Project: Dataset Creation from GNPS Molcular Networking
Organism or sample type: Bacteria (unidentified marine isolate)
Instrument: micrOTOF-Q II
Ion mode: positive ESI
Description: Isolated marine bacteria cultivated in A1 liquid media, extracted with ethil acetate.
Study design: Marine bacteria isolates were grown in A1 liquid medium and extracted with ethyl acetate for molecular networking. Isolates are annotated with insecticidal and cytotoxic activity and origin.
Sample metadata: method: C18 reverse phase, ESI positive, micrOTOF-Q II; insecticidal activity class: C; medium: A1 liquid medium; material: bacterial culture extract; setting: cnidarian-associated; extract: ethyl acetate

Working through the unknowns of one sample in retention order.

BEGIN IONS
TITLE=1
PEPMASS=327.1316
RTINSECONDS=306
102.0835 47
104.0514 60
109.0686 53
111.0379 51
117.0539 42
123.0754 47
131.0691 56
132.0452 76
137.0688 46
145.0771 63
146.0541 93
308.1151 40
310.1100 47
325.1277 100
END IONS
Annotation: By mass alone: 117.0539 C5H9O3+. Formula: undetermined. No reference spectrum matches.

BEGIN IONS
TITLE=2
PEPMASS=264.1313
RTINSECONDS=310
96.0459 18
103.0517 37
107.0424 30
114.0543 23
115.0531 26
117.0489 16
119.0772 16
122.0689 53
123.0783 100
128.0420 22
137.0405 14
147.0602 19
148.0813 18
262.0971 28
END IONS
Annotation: By mass alone: 115.0531 C9H7+, 114.0543 C5H8NO2+. Formula: undetermined. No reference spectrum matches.

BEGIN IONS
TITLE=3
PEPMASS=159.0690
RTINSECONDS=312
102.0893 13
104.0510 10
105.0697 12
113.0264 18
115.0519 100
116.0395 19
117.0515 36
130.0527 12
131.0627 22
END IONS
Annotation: Losses from the precursor: C2H6O to 113.0264. By mass alone: 105.0697 C8H9+. Formula: undetermined. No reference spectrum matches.

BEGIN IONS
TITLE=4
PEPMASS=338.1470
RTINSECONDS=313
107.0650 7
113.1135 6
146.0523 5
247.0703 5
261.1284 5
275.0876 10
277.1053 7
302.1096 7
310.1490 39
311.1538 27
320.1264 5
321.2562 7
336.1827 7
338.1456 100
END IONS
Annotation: Losses from the precursor: CO to 310.1490. Formula: undetermined. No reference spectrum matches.

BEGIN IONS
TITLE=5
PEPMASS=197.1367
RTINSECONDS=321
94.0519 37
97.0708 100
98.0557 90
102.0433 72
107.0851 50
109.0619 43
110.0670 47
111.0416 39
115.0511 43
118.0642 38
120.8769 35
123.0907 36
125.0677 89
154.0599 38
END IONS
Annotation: By mass alone: 107.0851 C8H11+. Formula: undetermined. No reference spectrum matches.

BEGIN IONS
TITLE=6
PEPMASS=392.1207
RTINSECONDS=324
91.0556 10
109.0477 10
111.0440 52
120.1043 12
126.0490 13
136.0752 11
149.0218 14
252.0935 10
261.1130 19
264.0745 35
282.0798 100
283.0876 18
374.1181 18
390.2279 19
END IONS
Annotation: By mass alone: 111.0440 C6H7O2+. Formula: undetermined. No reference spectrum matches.

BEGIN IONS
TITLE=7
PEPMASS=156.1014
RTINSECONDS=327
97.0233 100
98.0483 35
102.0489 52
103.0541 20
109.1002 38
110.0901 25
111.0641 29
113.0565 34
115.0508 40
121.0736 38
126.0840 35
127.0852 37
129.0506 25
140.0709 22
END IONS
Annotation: Best ion formula, uncertain: C8H14NO2+. A better scan would help confirm this. Some main peaks are unassigned, so the spectrum may be mixed.

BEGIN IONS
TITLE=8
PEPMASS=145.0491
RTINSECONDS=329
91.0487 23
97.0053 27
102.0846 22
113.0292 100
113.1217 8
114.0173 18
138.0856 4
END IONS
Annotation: Best ion formula, uncertain: C6H9O4+. A better scan would help confirm this. Some main peaks are unassigned, so the spectrum may be mixed.

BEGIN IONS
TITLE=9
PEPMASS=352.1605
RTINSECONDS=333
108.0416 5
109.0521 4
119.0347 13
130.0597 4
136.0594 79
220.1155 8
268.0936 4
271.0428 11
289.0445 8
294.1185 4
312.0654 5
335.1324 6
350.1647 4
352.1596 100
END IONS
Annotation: Losses from the precursor: C5H8O4 to 220.1155. Formula: undetermined. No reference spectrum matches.

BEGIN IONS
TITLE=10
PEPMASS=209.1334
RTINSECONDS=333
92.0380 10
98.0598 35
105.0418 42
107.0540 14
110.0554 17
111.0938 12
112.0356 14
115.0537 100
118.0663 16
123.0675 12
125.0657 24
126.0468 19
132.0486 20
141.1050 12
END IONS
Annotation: By mass alone: 115.0537 C9H7+. Formula: undetermined. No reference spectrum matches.

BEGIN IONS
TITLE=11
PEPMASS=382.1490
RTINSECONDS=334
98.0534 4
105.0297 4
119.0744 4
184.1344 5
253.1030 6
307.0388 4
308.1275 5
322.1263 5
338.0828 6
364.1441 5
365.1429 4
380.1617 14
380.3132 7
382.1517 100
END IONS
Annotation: Losses from the precursor: C2H4O2 to 322.1263, C5H7NO3 to 253.1030. Formula: undetermined. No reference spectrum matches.

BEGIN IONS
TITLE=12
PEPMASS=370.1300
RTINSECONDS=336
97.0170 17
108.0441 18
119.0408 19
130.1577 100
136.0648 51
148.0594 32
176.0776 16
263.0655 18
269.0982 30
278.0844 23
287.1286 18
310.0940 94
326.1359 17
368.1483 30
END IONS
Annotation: Losses from the precursor: CO2 to 326.1359. By mass alone: 130.1577 C8H20N+. Formula: undetermined. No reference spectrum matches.

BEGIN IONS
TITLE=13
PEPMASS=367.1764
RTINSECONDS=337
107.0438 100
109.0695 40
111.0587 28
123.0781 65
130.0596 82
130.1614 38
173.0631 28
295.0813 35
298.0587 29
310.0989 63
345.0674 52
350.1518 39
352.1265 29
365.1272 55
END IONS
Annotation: Ranked ion formulas (unconfirmed): C20H23N4O3+, score 0.12. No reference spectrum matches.

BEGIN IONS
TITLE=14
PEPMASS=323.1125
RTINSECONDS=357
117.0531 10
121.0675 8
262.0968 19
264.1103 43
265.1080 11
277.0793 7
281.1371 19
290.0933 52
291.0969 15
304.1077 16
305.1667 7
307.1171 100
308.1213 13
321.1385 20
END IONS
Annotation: By mass alone: 117.0531 C5H9O3+. Formula: undetermined. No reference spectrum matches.

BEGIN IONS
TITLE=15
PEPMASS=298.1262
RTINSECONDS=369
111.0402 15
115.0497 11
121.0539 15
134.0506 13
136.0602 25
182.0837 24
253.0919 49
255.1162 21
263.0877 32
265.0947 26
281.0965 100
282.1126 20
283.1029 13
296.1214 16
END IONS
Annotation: Losses from the precursor: NH3 to 281.0965, H2O + NH3 to 263.0877. By mass alone: 115.0497 C4H7N2O2+. Ranked ion formulas (unconfirmed): C18H20NOS+, score 0.27; C10H24N3O3S2+, score 0.08. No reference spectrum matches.

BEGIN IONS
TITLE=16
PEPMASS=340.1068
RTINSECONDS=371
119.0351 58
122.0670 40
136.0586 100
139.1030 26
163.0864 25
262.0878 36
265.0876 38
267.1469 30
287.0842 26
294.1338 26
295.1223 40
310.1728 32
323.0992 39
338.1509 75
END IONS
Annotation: Formula: undetermined. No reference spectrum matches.

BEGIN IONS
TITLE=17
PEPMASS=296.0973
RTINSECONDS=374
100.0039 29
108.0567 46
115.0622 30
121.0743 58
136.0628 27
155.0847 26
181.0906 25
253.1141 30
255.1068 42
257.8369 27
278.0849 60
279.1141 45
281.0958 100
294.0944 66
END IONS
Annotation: Losses from the precursor: H2O to 278.0849. Formula: undetermined. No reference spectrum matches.

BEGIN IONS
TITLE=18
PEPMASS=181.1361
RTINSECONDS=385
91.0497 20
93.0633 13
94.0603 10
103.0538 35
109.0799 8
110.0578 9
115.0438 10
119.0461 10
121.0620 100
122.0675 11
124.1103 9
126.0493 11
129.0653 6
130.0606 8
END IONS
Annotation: Formula: undetermined. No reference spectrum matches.

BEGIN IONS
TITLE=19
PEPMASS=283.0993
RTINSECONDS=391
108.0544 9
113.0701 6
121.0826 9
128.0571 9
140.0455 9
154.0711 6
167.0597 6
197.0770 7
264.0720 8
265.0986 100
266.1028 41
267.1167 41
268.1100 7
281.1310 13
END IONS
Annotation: By mass alone: 113.0701 C5H9N2O+, 108.0544 C5H6N3+. Formula: undetermined. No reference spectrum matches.

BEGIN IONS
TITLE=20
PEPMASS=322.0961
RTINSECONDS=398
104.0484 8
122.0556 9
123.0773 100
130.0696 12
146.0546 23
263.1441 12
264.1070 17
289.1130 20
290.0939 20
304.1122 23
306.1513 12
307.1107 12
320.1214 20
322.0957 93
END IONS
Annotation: By mass alone: 104.0484 C7H6N+. Formula: undetermined. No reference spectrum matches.

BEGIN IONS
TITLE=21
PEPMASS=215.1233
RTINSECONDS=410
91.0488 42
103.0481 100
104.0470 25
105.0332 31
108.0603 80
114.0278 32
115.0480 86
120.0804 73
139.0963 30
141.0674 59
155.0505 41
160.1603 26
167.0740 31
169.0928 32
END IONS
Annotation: Formula: undetermined. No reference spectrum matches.

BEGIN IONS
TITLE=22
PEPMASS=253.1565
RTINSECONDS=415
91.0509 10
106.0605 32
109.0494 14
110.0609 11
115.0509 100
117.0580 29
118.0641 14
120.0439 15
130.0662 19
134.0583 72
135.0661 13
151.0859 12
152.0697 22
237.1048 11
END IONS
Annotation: Formula: undetermined. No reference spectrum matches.

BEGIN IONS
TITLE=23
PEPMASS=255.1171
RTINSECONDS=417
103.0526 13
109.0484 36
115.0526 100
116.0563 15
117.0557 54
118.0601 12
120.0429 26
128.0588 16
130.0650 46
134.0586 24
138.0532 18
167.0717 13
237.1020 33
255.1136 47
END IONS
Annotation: By mass alone: 109.0484 C3H9O4+. Formula: undetermined. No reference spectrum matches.

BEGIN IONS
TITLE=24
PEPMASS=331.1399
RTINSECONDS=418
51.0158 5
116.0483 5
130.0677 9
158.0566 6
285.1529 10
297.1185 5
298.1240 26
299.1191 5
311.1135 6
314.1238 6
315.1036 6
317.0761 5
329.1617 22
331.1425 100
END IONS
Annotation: By mass alone: 116.0483 C8H6N+. Formula: undetermined. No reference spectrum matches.

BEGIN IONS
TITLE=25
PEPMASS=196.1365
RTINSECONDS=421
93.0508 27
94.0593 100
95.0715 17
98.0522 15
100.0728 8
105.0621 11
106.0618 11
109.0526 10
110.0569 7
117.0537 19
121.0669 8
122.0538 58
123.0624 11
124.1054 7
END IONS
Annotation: Formula: undetermined. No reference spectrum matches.

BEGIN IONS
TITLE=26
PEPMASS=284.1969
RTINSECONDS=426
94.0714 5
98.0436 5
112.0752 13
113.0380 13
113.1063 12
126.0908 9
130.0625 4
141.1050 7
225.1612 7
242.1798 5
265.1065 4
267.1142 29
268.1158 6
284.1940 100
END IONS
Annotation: By mass alone: 113.1063 C6H13N2+. Formula: undetermined. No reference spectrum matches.

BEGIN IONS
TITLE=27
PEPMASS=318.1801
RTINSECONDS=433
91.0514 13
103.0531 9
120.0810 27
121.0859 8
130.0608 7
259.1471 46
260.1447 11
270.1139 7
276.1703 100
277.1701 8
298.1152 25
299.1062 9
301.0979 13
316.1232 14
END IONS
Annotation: By mass alone: 120.0810 C8H10N+, 103.0531 C8H7+. Commonly read as 120.0810 (phenylalanine immonium), though other structures fit. Formula: undetermined. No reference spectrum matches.

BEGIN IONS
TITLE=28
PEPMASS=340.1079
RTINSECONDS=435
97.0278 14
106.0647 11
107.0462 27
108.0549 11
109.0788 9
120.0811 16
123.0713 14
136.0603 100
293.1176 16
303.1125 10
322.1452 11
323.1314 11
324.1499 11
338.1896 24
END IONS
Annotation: By mass alone: 120.0811 C8H10N+, 106.0647 C7H8N+. Commonly read as 120.0811 (phenylalanine immonium), though other structures fit. Formula: undetermined. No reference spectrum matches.

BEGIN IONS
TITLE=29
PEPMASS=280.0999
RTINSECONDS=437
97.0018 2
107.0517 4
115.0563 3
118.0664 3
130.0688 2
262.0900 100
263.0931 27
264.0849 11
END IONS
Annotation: Ranked ion formulas (unconfirmed): C14H18NO3S+, score 0.66. If right, neutral C14H17NO3S, [M+H]+. Under C14H18NO3S+: peaks explained: 262.0900 C14H16NO2S+, 107.0517 C4H11OS+. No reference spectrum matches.
